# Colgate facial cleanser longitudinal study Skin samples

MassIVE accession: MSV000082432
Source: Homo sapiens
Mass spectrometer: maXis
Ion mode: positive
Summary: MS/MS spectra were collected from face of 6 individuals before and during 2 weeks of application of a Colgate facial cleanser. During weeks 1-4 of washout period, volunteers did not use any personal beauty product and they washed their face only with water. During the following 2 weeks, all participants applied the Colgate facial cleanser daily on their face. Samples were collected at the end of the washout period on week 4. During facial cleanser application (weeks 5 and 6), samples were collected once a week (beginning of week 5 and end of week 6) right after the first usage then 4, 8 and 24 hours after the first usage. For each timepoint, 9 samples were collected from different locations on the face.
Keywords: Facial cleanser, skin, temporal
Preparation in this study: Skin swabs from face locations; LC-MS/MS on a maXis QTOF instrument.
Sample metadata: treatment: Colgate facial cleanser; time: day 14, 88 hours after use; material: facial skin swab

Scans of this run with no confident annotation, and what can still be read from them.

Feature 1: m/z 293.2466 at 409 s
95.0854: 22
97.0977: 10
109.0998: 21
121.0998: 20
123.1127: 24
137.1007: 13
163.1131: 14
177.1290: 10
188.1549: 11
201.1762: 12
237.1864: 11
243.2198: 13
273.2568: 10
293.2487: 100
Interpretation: Tentative composition C19H33O2+.

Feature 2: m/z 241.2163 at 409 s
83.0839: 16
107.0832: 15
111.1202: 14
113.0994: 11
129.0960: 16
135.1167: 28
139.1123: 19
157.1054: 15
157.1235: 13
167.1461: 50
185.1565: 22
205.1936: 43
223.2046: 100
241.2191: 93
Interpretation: Precursor loses H2O to 223.2046. Small ions: 139.1123 C9H15O+. Formula: undetermined. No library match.

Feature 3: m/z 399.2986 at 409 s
257.2320: 2
263.2335: 4
268.2763: 4
309.2744: 2
339.2654: 100 [C24H35O+ (CH4N2O lost)]
340.2643: 21 [C23H34NO+ (C2H5NO lost)]
341.2818: 4 [C24H37O+ (CH2N2O lost)]
368.2058: 3
397.2939: 5
399.3031: 53 [C25H39N2O2+ (precursor)]
Interpretation: Tentative composition C25H39N2O2+. A better scan would help confirm this. Confidence 0.74.

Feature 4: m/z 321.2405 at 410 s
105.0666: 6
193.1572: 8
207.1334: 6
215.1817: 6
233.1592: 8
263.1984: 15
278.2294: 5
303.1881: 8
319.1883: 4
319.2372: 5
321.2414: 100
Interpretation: Ion formula C20H33O3+; adduct and structure open. A better scan would help confirm this.

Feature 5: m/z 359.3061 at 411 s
107.0843: 6 [C8H11+]
109.0982: 5
121.1031: 7
147.1166: 4 [C11H15+]
149.1333: 5 [C11H17+]
153.1033: 5 [C8H13N2O+]
161.1331: 6 [C12H17+]
175.1473: 6 [C13H19+]
189.1652: 5
203.1804: 5 [C15H23+]
217.1974: 4
299.2732: 29 [C22H35+ (CH4N2O lost)]
300.2745: 7
359.3062: 100 [C23H39N2O+ (precursor)]
Interpretation: Tentative composition C23H39N2O+. A better scan would help confirm this. Confidence 0.76.

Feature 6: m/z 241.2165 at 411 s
83.0857: 12 [C6H11+]
85.0992: 12
97.0661: 18
111.0824: 10
129.0980: 11
139.1125: 9 [C9H15O+]
143.1095: 9
149.1355: 13
153.1279: 15 [C10H17O+ (C5H12O lost)]
171.1386: 10 [C10H19O2+ (C5H10 lost)]
205.1934: 22 [C15H25+ (2 H2O lost)]
223.2060: 100 [C15H27O+ (H2O lost)]
224.2080: 10
241.2170: 37 [C15H29O2+ (precursor)]
Interpretation: Ion C15H29O2+, likely [M+H]+ of C15H28O2; structure open. Confidence 0.90.

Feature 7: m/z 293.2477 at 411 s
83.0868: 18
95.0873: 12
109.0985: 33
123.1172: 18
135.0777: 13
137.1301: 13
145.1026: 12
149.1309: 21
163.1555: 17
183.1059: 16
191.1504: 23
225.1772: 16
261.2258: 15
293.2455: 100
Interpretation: Ion C19H33O2+, likely [M+H]+ of C19H32O2; structure open.

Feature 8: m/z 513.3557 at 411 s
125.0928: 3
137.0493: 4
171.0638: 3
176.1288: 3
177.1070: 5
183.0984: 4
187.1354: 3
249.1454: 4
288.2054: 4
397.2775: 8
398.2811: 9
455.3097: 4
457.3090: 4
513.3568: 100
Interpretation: Tentative composition C30H50NaO5+. A better scan would help confirm this.
